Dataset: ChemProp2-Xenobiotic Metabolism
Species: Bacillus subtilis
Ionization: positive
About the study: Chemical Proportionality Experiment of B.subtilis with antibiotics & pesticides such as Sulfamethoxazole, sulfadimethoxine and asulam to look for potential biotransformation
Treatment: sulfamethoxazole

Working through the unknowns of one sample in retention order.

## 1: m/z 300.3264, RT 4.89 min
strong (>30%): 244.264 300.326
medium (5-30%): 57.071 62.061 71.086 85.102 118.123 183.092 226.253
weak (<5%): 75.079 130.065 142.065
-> Ion C19H42NO+, likely [M+H]+ of C19H41NO; structure open. Class: Organonitrogen compounds.
Peaks: 300.326 = C19H42NO+ (precursor); 244.264 = C15H34NO+ (C4H8 lost); 226.253 = C15H32N+ (C4H10O lost); 118.123 = C6H16NO+; 85.102 = C6H13+; 71.086 = C5H11+; 62.061 = C2H8NO+; 57.071 = C4H9+

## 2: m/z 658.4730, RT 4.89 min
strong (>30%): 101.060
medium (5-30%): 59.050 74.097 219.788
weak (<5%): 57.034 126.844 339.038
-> Ion C32H68NO12+, likely [M+NH4]+ of C32H64O12; structure open.
Chance of each structure for C32H64O12 [M+NH4]+: CC(=O)OC(C)COC(C)COC(C)COC(C)COC(C)COC(C)COC(C)COC(C)COC(C)COC(C)CO (in silico): 6%; CC(=O)OCC(C)OCC(C)OCC(C)OCC(C)OCC(C)OCC(C)OCC(C)OCC(C)OCC(C)OCC(C)O (in silico): 4%; CCC(=O)OCCOCC(C)OCC(C)OCC(C)OCC(C)OCC(C)OCC(C)OCC(C)OCC(C)OCC(C)O (in silico): 3%; none of these: 87%
Peaks: 101.060 = C5H9O2+; 59.050 = C3H7O+

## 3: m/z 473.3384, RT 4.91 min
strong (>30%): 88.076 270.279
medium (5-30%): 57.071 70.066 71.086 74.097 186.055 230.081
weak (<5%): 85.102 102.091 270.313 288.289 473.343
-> Small ions: 88.076 C4H10NO+, 74.097 C4H12N+, 71.086 C5H11+. Ranked ion formulas (unconfirmed): C28H45N2O4+ (66% of fragment height). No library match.

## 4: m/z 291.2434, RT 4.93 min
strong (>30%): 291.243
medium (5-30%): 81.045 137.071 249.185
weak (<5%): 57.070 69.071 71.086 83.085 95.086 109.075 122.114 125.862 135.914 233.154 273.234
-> Small ions: 137.071 C7H9N2O+, 95.086 C7H11+, 83.085 C6H11+, 81.045 C4H5N2+, 71.086 C5H11+, 57.070 C4H9+. No confident formula. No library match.

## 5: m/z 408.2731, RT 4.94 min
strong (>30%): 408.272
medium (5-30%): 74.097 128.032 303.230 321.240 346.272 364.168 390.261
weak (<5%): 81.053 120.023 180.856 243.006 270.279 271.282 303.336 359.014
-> Tentative composition C21H39NNaO5+.
Chance of each structure for C21H39NO5 [M+Na]+: CCCCCCCCCC(=O)CCCCCCCC(=O)NC(CO)C(=O)O (in silico): 5%; CCCCCCCCC(=O)CCCCCCCCC(=O)NC(CO)C(=O)O (in silico): 3%; Mycestericin E, CCCCCCC(=O)CCCCCCC=CCCC(O)C(N)(CO)C(=O)O: 3%; CCCCCCCC(=O)CCCCCCCCCC(=O)NC(CO)C(=O)O (in silico): 3%; none of these: 86%
Peaks: 408.272 = C21H39NNaO5+ (precursor); 346.272 = C20H37NNaO2+ (CH2O3 lost); 321.240 = C18H34NaO3+ (C3H5NO2 lost); 303.230 = C18H32NaO2+; 270.279 = C17H36NO+; 128.032 = C3H7NNaO3+; 74.097 = C4H12N+

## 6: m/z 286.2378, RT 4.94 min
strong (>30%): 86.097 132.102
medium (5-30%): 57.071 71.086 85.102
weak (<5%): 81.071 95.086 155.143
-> Tentatively 2-(decanoylamino)hexanoic acid, CCCCCCCCCC(=O)NC(CCCC)C(=O)O or a related isomer (C16H31NO3, [M+H]+). Class: Carboxylic acids and derivatives.
Chance of each structure for C16H31NO3 [M+H]+: Leu-C10:0, CCCCCCCCCC(=O)NC(CC(C)C)C(=O)O: 30%; 2-(decanoylamino)hexanoic acid, CCCCCCCCCC(=O)NC(CCCC)C(=O)O: 4%; 2-(decanoylamino)-3-methylpentanoic acid, CCCCCCCCCC(=O)NC(C(=O)O)C(C)CC (in silico): 3%; none of these: 63%
Peaks: 132.102 = C6H14NO2+; 95.086 = C7H11+; 86.097 = C5H12N+; 85.102 = C6H13+; 71.086 = C5H11+; 57.071 = C4H9+

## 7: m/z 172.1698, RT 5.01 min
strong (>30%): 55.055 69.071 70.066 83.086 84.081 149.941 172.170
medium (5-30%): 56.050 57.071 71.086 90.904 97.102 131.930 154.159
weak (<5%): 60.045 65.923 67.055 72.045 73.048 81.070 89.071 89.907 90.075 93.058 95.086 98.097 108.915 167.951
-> Ion C10H22NO+, likely [M+H]+ of C10H21NO; structure open.
Peaks: 172.170 = C10H22NO+ (precursor); 154.159 = C10H20N+ (H2O lost); 98.097 = C6H12N+ (C4H10O lost); 97.102 = C7H13+ (C3H9NO lost); 95.086 = C7H11+ (C3H11NO lost); 84.081 = C5H10N+ (C5H12O lost); 83.086 = C6H11+ (C4H11NO lost); 81.070 = C6H9+ (C4H13NO lost); 72.045 = C3H6NO+; 71.086 = C5H11+; 70.066 = C4H8N+; 69.071 = C5H9+; 67.055 = C5H7+; 57.071 = C4H9+; 56.050 = C3H6N+; 55.055 = C4H7+

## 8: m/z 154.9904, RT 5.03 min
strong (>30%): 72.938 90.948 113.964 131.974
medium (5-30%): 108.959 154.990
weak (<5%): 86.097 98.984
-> Likely inorganic or metal-containing ion.

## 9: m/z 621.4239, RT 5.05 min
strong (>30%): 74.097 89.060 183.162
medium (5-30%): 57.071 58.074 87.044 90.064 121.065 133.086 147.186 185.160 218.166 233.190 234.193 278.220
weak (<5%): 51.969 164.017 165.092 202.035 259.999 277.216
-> Small ions: 133.086 C6H13O3+, 121.065 C8H9O+, 89.060 C4H9O2+, 87.044 C4H7O2+, 74.097 C4H12N+. Possible markers: 133.086 (polyethylene glycol unit), 89.060 (polyethylene glycol unit). No confident formula. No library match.

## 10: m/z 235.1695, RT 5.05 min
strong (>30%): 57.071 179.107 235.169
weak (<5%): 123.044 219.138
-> Tentatively 3,5-Ditert-butyl-4-hydroxybenzaldehyde, CC(C)(C)c1cc(C=O)cc(C(C)(C)C)c1O or a related isomer (C15H22O2, [M+H]+).
Chance of each structure for C15H22O2 [M+H]+: 3,5-Ditert-butyl-4-hydroxybenzaldehyde, CC(C)(C)c1cc(C=O)cc(C(C)(C)C)c1O: 44%; 3,5-Di-tert-butylsalicylaldehyde, CC(C)(C)c1cc(C=O)c(O)c(C(C)(C)C)c1: 6%; none of these: 50%
Peaks: 235.169 = C15H23O2+ (precursor); 179.107 = C11H15O2+ (C4H8 lost); 123.044 = C7H7O2+; 57.071 = C4H9+

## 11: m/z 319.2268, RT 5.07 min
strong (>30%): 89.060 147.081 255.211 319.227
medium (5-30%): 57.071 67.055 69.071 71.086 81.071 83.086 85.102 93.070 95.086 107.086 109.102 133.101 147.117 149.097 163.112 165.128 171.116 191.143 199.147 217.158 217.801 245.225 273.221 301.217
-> Ion C20H31O3+, likely [M+H]+ of C20H30O3; structure open.
Chance of each structure for C20H30O3 [M+H]+: Steviol, C=C1CC23CCC4C(C)(C(=O)O)CCCC4(C)C2CCC1(O)C3: 23%; Isosteviol, CC12CCC3C(CCC4C(C)(C(=O)O)CCCC34C)(CC1=O)C2: 16%; C=CC1(C)CCC2C(=C(O)CC3C(C)(C(=O)O)CCCC23C)C1: 4%; none of these: 57%
Peaks: 319.227 = C20H31O3+ (precursor); 301.217 = C20H29O2+ (H2O lost); 255.211 = C19H27+ (CH2O2 + H2O lost); 217.158 = C15H21O+; 191.143 = C13H19O+; 165.128 = C11H17O+; 163.112 = C11H15O+; 149.097 = C10H13O+; 147.117 = C11H15+; 147.081 = C10H11O+; 133.101 = C10H13+; 109.102 = C8H13+; 107.086 = C8H11+; 95.086 = C7H11+; 93.070 = C7H9+; 85.102 = C6H13+; 83.086 = C6H11+; 81.071 = C6H9+; 71.086 = C5H11+; 69.071 = C5H9+; 67.055 = C5H7+; 57.071 = C4H9+

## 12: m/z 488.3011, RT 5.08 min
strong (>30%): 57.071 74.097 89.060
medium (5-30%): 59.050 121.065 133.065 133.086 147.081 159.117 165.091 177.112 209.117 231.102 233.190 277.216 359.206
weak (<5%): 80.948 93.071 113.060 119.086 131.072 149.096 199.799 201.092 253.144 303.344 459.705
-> Small ions: 159.117 C12H15+, 133.086 C6H13O3+, 121.065 C8H9O+, 89.060 C4H9O2+, 59.050 C3H7O+. Possible markers: 133.086 (polyethylene glycol unit), 89.060 (polyethylene glycol unit). No confident formula. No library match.

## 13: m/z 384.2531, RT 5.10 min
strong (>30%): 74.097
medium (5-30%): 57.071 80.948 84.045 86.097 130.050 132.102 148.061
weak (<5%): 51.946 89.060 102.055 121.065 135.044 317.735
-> [M+H]+ of C24H33NO3; probably guineensine, CC(C)CNC(=O)C=CC=CCCCCCCC=Cc1ccc2c(c1)OCO2 or a near isomer.
Chance of each structure for C24H33NO3 [M+H]+: guineensine, CC(C)CNC(=O)C=CC=CCCCCCCC=Cc1ccc2c(c1)OCO2: 50%; none of these: 50%
Peaks: 135.044 = C8H7O2+; 132.102 = C6H14NO2+; 130.050 = C5H8NO3+; 121.065 = C8H9O+; 102.055 = C4H8NO2+; 86.097 = C5H12N+; 84.045 = C4H6NO+; 74.097 = C4H12N+; 57.071 = C4H9+

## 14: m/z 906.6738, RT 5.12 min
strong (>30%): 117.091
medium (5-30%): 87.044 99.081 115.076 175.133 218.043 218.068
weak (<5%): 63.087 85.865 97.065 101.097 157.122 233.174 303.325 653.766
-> [M+NH4]+ of C45H92O16, probably CC(O)COC(C)COC(C)COC(C)COC(C)COC(C)COC(C)COC(C)COC(C)COC(C)COC(C)COC(C)COC(C)COC(C)COC(C)CO. Class: Organooxygen compounds.
Chance of each structure for C45H92O16 [M+NH4]+: CC(O)COC(C)COC(C)COC(C)COC(C)COC(C)COC(C)COC(C)COC(C)COC(C)COC(C)COC(C)COC(C)COC(C)COC(C)CO: 76%; none of these: 24%
Peaks: 218.043 = C8H10O7+•; 175.133 = C9H19O3+; 117.091 = C6H13O2+; 115.076 = C6H11O2+; 101.097 = C6H13O+; 99.081 = C6H11O+; 87.044 = C4H7O2+

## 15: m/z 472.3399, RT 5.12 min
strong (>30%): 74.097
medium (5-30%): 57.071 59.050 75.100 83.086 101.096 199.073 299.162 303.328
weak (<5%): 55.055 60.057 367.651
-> Small ions: 101.096 C6H13O+, 83.086 C6H11+, 59.050 C3H7O+. No confident formula. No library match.

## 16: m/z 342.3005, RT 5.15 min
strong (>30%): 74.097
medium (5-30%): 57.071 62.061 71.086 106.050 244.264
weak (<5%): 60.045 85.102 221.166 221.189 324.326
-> Ion C20H40NO3+, likely [M+H]+ of C20H39NO3; structure open.
Peaks: 244.264 = C15H34NO+ (C5H6O2 lost); 106.050 = C3H8NO3+; 74.097 = C4H12N+; 71.086 = C5H11+; 62.061 = C2H8NO+; 57.071 = C4H9+

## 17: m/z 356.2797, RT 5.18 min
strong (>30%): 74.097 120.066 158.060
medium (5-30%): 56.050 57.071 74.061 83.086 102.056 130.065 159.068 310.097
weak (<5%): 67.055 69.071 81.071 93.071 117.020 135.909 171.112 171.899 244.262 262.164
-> Ion formula C20H38NO4+; adduct and structure open. Class: Carboxylic acids and derivatives.
Peaks: 130.065 = C9H8N+; 120.066 = C4H10NO3+; 102.056 = C4H8NO2+; 83.086 = C6H11+; 81.071 = C6H9+; 74.097 = C4H12N+; 74.061 = C3H8NO+; 69.071 = C5H9+; 57.071 = C4H9+; 56.050 = C3H6N+

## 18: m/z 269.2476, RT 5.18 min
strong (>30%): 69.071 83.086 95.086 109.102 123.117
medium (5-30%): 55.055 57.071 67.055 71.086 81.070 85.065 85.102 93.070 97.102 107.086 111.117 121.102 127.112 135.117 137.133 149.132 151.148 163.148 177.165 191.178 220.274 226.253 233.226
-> Ion C17H33O2+, likely [M+H]+ of C17H32O2; structure open.
Chance of each structure for C17H32O2 [M+H]+: CC(O)CC1C(C)(O)CCC2C(C)(C)CCCC21C: 16%; none of these: 84%
Peaks: 151.148 = C11H19+; 137.133 = C10H17+; 135.117 = C10H15+; 127.112 = C8H15O+; 123.117 = C9H15+; 121.102 = C9H13+; 111.117 = C8H15+; 109.102 = C8H13+; 107.086 = C8H11+; 97.102 = C7H13+; 95.086 = C7H11+; 93.070 = C7H9+; 85.102 = C6H13+; 85.065 = C5H9O+; 83.086 = C6H11+; 81.070 = C6H9+; 71.086 = C5H11+; 69.071 = C5H9+; 67.055 = C5H7+; 57.071 = C4H9+; 55.055 = C4H7+

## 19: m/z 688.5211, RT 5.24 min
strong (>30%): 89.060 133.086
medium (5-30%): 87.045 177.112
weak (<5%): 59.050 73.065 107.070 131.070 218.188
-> Ion C34H74NO12+, likely [M+NH4]+ of C34H70O12; structure open. Class: Organooxygen compounds.
Chance of each structure for C34H70O12 [M+NH4]+: CCCCCCCCCCCCOCCOCCOCCOCCOCCOCCOCCOCCOCCOCCOCCO: 36%; CCCCCCCCCCC(C)OCCOCCOCCOCCOCCOCCOCCOCCOCCOCCOCCO (in silico): 4%; none of these: 60%
Peaks: 177.112 = C8H17O4+; 133.086 = C6H13O3+; 89.060 = C4H9O2+; 87.045 = C4H7O2+
